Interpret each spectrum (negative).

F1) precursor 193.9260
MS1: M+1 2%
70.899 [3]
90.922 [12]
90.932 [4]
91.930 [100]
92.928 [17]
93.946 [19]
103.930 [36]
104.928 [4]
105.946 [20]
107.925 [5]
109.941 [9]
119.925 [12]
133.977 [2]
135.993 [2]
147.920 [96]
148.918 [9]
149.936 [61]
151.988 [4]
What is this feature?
Reads as inorganic or metal-containing ion. Confidence 0.80. Elutes at 311 s. Energy setting: 21.5.

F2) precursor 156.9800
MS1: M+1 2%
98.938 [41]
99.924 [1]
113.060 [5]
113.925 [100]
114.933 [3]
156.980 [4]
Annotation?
Reads as inorganic or metal-containing ion. Confidence 0.80. Elutes at 311 s. Energy setting: 21.5.

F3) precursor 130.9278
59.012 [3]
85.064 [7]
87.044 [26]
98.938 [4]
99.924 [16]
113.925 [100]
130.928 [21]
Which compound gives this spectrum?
Reads as inorganic or metal-containing ion. Confidence 0.80. The spectrum may be mixed. Elutes at 311 s. Energy setting: 21.5.

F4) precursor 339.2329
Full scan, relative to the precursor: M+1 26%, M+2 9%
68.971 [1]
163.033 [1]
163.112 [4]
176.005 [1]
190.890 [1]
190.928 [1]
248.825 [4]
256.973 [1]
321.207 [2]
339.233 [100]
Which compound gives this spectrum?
Tentatively 2,2`-Methylenebis(6-tert-butyl-p-cresol), Cc1cc(Cc2cc(C)cc(C(C)(C)C)c2O)c(O)c(C(C)(C)C)c1 (C23H32O2, [M-H]-). Elutes at 311 s. Energy setting: 21.5.

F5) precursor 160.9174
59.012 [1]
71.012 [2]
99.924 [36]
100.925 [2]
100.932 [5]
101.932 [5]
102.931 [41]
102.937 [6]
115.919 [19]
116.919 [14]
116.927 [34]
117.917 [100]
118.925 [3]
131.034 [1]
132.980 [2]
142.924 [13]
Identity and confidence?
Reads as inorganic or metal-containing ion. Confidence 0.80. The spectrum may be mixed. Elutes at 312 s. Energy setting: 21.5.

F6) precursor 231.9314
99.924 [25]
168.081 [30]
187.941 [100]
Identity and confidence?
Reads as inorganic or metal-containing ion. This scan alone may not settle the call. Confidence 0.78. The spectrum may be mixed. Elutes at 312 s. Energy setting: 21.5.

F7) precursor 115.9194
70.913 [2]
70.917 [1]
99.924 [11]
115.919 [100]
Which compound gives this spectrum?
Reads as inorganic or metal-containing ion. This scan alone may not settle the call. Confidence 0.78. Elutes at 313 s. Energy setting: 21.5.

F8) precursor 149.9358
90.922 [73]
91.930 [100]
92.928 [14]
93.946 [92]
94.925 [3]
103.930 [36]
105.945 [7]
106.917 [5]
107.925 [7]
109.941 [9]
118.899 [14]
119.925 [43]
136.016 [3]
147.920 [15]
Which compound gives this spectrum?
Reads as inorganic or metal-containing ion. Confidence 0.80. Elutes at 313 s. Energy setting: 21.5.

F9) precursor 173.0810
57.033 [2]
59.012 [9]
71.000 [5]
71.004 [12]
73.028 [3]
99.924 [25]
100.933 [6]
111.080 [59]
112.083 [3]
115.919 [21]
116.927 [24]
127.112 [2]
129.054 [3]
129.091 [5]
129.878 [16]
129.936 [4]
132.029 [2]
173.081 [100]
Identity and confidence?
Reads as inorganic or metal-containing ion. This scan alone may not settle the call. Confidence 0.78. The spectrum may be mixed. Elutes at 313 s. Energy setting: 21.5.

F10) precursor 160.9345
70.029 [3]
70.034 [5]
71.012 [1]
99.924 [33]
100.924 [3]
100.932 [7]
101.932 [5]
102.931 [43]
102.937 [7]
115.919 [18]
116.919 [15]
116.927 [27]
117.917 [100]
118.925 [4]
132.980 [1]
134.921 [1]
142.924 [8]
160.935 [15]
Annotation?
Reads as inorganic or metal-containing ion. Confidence 0.80. The spectrum may be mixed. Elutes at 313 s. Energy setting: 21.5.

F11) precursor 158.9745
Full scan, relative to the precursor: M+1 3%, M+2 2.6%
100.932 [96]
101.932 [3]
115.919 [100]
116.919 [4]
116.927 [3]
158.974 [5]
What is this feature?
Reads as inorganic or metal-containing ion. Confidence 0.80. Elutes at 314 s. Energy setting: 21.5.

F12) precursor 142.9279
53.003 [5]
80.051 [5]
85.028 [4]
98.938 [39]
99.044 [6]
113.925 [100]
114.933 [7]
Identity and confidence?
Reads as inorganic or metal-containing ion. This scan alone may not settle the call. Confidence 0.78. Elutes at 314 s. Energy setting: 21.5.

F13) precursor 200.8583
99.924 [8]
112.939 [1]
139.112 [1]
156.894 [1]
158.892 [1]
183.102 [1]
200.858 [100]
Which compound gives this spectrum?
Reads as inorganic or metal-containing ion. Confidence 0.80. Elutes at 314 s. Energy setting: 21.5.

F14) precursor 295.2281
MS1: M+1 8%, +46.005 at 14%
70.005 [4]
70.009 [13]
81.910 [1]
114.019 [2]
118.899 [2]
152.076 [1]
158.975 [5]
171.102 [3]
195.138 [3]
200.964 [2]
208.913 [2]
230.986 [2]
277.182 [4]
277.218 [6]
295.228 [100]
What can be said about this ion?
Losses from the precursor: H2O to 277.218. Tentative composition C18H31O3-. Elutes at 315 s. Energy setting: 21.5.

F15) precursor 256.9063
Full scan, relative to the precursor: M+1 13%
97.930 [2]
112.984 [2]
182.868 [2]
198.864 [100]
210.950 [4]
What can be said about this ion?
Reads as inorganic or metal-containing ion. This scan alone may not settle the call. Confidence 0.78. Elutes at 315 s. Energy setting: 21.5.

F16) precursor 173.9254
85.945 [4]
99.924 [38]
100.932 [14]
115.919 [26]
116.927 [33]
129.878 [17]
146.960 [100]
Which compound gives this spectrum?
Reads as inorganic or metal-containing ion. Confidence 0.80. Elutes at 315 s. Energy setting: 21.5.

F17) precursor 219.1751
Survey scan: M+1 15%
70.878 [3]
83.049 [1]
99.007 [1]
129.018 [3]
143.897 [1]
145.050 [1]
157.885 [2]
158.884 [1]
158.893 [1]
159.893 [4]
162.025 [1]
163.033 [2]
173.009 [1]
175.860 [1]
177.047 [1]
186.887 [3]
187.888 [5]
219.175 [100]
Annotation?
Reads as inorganic or metal-containing ion. This scan alone may not settle the call. Confidence 0.78. Elutes at 316 s. Energy setting: 21.5.

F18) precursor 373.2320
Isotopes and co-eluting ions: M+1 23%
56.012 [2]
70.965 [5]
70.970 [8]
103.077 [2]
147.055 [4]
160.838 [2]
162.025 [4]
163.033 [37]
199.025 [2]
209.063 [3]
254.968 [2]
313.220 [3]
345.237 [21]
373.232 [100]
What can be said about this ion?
Losses from the precursor: CO to 345.237. No formula scored well. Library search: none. Elutes at 316 s. Energy setting: 21.5.

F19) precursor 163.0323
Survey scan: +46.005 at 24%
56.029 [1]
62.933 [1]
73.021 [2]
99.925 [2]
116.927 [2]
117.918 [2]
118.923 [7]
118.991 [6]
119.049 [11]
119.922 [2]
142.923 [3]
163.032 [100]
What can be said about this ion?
Reads as inorganic or metal-containing ion. Confidence 0.80. Elutes at 316 s. Energy setting: 21.5.

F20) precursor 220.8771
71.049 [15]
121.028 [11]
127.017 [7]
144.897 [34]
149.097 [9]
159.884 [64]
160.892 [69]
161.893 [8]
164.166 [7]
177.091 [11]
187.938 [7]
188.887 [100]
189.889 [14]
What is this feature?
Reads as inorganic or metal-containing ion. Confidence 0.80. The spectrum may be mixed. Elutes at 317 s. Energy setting: 21.5.

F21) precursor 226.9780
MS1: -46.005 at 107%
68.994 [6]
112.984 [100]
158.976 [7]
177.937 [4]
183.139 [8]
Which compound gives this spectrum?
Reads as inorganic or metal-containing ion. This scan alone may not settle the call. Confidence 0.78. Elutes at 317 s. Energy setting: 21.5.

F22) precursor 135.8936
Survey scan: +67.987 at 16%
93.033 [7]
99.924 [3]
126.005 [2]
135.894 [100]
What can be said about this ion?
Reads as inorganic or metal-containing ion. This scan alone may not settle the call. Confidence 0.78. Elutes at 317 s. Energy setting: 21.5.

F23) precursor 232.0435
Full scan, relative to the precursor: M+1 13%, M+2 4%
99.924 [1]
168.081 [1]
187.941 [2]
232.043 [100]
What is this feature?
Reads as inorganic or metal-containing ion. Confidence 0.80. Elutes at 317 s. Energy setting: 21.5.

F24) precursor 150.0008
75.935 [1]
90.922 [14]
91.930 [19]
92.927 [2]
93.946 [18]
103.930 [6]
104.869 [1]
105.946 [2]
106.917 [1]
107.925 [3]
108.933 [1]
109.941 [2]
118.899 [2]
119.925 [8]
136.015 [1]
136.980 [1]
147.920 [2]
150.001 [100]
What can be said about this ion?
Reads as inorganic or metal-containing ion. Confidence 0.80. The spectrum may be mixed. Elutes at 317 s. Energy setting: 21.5.

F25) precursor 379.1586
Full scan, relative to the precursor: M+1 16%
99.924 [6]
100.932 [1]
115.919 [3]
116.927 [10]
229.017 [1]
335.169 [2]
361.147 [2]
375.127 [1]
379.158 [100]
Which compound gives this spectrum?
Losses from the precursor: H2O to 361.147, CO2 to 335.169. No formula scored well. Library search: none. Elutes at 318 s. Energy setting: 21.5.

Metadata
Species: Solanum lycopersicum
Acquired on: Thermo Q Exactive Plus Orbitrap
Run details: method: C30 reversed phase, negative mode; treatment: control (no waterlogging); strain: Moneymaker; material: roots; extract: isopropanol/chloroform/methanol lipid extraction
Project: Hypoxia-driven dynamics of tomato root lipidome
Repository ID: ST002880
